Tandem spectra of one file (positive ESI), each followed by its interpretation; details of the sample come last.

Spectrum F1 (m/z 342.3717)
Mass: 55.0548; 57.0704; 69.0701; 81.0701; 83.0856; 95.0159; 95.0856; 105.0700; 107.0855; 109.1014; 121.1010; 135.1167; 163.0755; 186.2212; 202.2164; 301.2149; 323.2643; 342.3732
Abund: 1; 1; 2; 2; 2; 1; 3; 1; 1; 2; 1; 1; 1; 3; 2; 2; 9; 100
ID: Tentative composition C22H48NO+. Retention 296 s.

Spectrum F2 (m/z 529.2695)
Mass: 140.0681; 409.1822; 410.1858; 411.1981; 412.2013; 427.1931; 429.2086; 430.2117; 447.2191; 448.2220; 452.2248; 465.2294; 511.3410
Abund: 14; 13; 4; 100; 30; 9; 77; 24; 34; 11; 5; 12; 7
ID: Ranked ion formulas (unconfirmed): C32H37N2O5+ (81% of fragment height). Retention 299 s.

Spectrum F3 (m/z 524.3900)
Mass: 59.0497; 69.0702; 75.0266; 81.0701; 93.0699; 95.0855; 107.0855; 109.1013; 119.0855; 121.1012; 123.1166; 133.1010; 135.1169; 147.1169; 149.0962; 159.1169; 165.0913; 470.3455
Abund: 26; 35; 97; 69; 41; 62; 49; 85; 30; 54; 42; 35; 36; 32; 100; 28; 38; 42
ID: Fragments with one fitting formula: 159.1169 C12H15+, 147.1169 C11H15+, 135.1169 C10H15+, 133.1010 C10H13+, 123.1166 C9H15+, 121.1012 C9H13+, 119.0855 C9H11+, 109.1013 C8H13+, 107.0855 C8H11+, 95.0855 C7H11+, 93.0699 C7H9+, 81.0701 C6H9+, 69.0702 C5H9+, 59.0497 C3H7O+. Retention 304 s.

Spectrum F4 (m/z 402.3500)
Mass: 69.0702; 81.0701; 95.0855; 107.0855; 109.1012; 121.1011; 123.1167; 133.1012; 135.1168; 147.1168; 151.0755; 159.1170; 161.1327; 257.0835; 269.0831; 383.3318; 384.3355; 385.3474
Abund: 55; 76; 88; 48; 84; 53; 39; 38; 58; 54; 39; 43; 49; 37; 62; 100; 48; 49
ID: Fragments with one fitting formula: 161.1327 C12H17+, 159.1170 C12H15+, 147.1168 C11H15+, 135.1168 C10H15+, 133.1012 C10H13+, 123.1167 C9H15+, 121.1011 C9H13+, 109.1012 C8H13+, 107.0855 C8H11+, 95.0855 C7H11+, 81.0701 C6H9+, 69.0702 C5H9+. Ranked ion formulas (unconfirmed): C25H44N3O+ (86% of fragment height). Retention 306 s.

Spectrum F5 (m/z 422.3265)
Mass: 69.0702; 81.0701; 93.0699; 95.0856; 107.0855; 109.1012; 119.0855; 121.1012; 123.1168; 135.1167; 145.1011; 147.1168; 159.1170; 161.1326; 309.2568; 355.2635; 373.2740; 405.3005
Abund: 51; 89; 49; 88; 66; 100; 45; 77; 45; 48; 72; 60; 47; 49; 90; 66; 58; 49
assignment: C5H9+; C6H9+; C7H9+; C7H11+; C8H11+; C8H13+; C9H11+; C9H13+; C9H15+; C10H15+; C11H13+; C11H15+; C12H15+; C12H17+; C23H33+; C24H35O2+ (loss of CH9NO2); C24H37O3+ (loss of CH7NO); C25H41O4+ (loss of NH3)
ID: Likely methyl (3alpha)-3-hydroxy-12-oxocholan-24-oate, COC(=O)CCC(C)C1CCC2C3CCC4CC(O)CCC4(C)C3CC(=O)C12C or a close isomer (C25H40O4, [M+NH4]+). Likely class: Steroids and steroid derivatives. A better scan would help confirm this. (p = 0.74). Retention 315 s.
Candidates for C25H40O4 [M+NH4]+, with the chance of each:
- methyl (3alpha)-3-hydroxy-12-oxocholan-24-oate, COC(=O)CCC(C)C1CCC2C3CCC4CC(O)CCC4(C)C3CC(=O)C12C: 18%
- COC1CCC2(C)C(CCC3C2CC(=O)C2(C)C(C(C)CCC(=O)O)CCC32)C1: 11%
- none of these: 71%

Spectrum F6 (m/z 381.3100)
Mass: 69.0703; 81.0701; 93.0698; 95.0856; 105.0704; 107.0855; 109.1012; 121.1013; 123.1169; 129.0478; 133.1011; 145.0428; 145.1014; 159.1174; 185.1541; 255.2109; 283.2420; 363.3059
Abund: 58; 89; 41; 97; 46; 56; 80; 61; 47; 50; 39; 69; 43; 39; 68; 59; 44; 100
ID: Fragments with one fitting formula: 159.1174 C12H15+, 145.1014 C11H13+, 133.1011 C10H13+, 123.1169 C9H15+, 121.1013 C9H13+, 109.1012 C8H13+, 107.0855 C8H11+, 105.0704 C8H9+, 95.0856 C7H11+, 93.0698 C7H9+, 81.0701 C6H9+, 69.0703 C5H9+. Retention 322 s.

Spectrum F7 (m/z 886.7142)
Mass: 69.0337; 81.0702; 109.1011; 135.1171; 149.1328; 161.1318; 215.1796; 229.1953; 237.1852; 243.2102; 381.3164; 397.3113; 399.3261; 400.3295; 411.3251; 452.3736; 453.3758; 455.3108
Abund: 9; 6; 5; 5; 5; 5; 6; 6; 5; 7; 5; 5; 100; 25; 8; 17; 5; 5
assignment: C4H5O+; C6H9+; C8H13+; C10H15+; C11H17+; C12H17+; C16H23+; C17H25+; C15H25O2+; C18H27+; C27H41O+; C27H41O2+; C27H43O2+; -; C28H43O2+; C27H50NO4+; -; -
ID: C54H96NO8+; most likely C27H46O4 as [2M+NH4]+. No structure assigned. Likely class: Steroids and steroid derivatives. Another ion of the same compound would help confirm this. (p = 0.86). Retention 323 s.

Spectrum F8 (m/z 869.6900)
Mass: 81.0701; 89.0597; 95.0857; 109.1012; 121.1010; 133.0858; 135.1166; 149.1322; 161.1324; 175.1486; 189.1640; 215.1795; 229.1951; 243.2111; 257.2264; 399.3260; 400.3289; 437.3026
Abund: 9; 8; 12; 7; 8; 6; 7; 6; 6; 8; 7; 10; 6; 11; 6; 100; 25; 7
assignment: C6H9+; -; C7H11+; C8H13+; C9H13+; -; C10H15+; C11H17+; C12H17+; C13H19+; C14H21+; C16H23+; C17H25+; C18H27+; C19H29+; C27H43O2+; -; C29H41O3+
ID: Tentative composition C54H93O8+. Likely class: Steroids and steroid derivatives. (p = 0.86). Retention 323 s.
Candidates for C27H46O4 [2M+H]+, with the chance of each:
- 3beta,7beta-Dihydroxy-5beta-cholestan-26-oic acid, CC(CCCC(C)C1CCC2C3C(O)CC4CC(O)CCC4(C)C3CCC12C)C(=O)O: 30%
- none of these: 70%

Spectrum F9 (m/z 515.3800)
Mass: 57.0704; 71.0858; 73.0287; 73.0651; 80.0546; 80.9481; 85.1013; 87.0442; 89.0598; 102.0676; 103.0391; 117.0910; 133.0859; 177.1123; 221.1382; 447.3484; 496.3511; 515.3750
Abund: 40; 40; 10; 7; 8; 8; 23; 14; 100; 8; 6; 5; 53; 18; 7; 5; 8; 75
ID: Fragments with one fitting formula: 103.0391 C4H7O3+, 89.0598 C4H9O2+, 87.0442 C4H7O2+, 85.1013 C6H13+, 73.0651 C4H9O+, 73.0287 C3H5O2+, 71.0858 C5H11+, 57.0704 C4H9+. Possible markers: 89.0598 (polyethylene glycol unit). Ranked ion formulas (unconfirmed): C26H51N4O6+ (80% of fragment height). Retention 324 s.

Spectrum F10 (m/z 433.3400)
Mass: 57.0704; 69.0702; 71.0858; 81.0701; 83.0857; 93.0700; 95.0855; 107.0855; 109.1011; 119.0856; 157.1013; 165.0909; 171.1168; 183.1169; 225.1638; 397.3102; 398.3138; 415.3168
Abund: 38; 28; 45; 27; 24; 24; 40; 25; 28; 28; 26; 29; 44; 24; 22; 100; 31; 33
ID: Fragments with one fitting formula: 171.1168 C13H15+, 157.1013 C12H13+, 119.0856 C9H11+, 109.1011 C8H13+, 107.0855 C8H11+, 95.0855 C7H11+, 93.0700 C7H9+, 83.0857 C6H11+, 81.0701 C6H9+, 71.0858 C5H11+, 69.0702 C5H9+, 57.0704 C4H9+. Retention 324 s.

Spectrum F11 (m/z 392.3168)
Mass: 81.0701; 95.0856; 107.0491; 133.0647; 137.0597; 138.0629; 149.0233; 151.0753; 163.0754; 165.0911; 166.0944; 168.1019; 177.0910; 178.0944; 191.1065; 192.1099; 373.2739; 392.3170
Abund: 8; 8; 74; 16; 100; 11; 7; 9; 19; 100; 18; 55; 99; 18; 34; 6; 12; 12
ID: Ranked ion formulas (unconfirmed): C24H42NO3+ (79% of fragment height). Top candidate: [M+H]+ of C24H41NO3. Assuming C24H42NO3+: fragment formulas: 191.1065 C12H15O2+, 177.0910 C11H13O2+, 168.1019 C9H14NO2+, 165.0911 C10H13O2+, 163.0754 C10H11O2+, 151.0753 C9H11O2+, 149.0233 C8H5O3+, 137.0597 C8H9O2+, 133.0647 C9H9O+, 107.0491 C7H7O+, 95.0856 C7H11+, 81.0701 C6H9+. Retention 325 s.

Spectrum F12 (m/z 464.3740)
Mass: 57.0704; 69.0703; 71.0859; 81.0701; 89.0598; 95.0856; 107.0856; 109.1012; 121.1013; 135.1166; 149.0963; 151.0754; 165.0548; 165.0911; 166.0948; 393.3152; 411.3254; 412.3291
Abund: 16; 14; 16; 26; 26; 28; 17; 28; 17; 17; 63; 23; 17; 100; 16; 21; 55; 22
assignment: C4H9+; C5H9+; C5H11+; C6H9+; -; C7H11+; C8H11+; C8H13+; C9H13+; C10H15+; C10H13O+; C9H11O2+; C9H9O3+; C10H13O2+; -; C28H41O+ (loss of H9NO3); C28H43O2+ (loss of 2 H2O + NH3); -
ID: Tentative composition C28H50NO4+. (p = 0.70). Retention 326 s.

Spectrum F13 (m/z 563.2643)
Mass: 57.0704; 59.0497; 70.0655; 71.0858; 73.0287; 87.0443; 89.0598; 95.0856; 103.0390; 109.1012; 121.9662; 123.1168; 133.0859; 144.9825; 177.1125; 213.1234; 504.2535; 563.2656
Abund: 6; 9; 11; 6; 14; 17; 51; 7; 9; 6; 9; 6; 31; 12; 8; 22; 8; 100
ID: Fragments with one fitting formula: 123.1168 C9H15+, 109.1012 C8H13+, 103.0390 C4H7O3+, 95.0856 C7H11+, 89.0598 C4H9O2+, 87.0443 C4H7O2+, 73.0287 C3H5O2+, 71.0858 C5H11+, 70.0655 C4H8N+, 59.0497 C3H7O+, 57.0704 C4H9+. Possible markers: 89.0598 (polyethylene glycol unit), 70.0655 (proline immonium). Retention 338 s.

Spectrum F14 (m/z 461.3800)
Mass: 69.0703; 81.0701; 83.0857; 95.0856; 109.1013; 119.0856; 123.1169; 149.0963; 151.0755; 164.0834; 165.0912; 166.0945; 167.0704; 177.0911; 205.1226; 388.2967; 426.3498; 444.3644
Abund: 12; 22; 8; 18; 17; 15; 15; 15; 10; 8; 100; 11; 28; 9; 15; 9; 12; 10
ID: Fragments with one fitting formula: 149.0963 C10H13O+, 123.1169 C9H15+, 119.0856 C9H11+, 109.1013 C8H13+, 95.0856 C7H11+, 83.0857 C6H11+, 81.0701 C6H9+, 69.0703 C5H9+. Retention 340 s.

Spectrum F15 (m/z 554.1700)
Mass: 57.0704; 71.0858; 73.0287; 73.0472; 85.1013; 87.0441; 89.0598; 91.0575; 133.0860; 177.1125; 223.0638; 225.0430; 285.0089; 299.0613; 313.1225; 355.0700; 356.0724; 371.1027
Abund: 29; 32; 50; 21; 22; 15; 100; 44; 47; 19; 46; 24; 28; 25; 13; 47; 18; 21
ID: Fragments with one fitting formula: 89.0598 C4H9O2+, 87.0441 C4H7O2+, 85.1013 C6H13+, 73.0287 C3H5O2+, 71.0858 C5H11+, 57.0704 C4H9+. Possible markers: 89.0598 (polyethylene glycol unit). Retention 342 s.

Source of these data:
Source: Rattus norvegicus
Instrument: Q Exactive
Preparation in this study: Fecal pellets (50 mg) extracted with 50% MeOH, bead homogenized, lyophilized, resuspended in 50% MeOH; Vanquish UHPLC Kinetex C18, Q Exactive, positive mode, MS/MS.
Sample: material: feces
Project: ONR RatStudy
Accession: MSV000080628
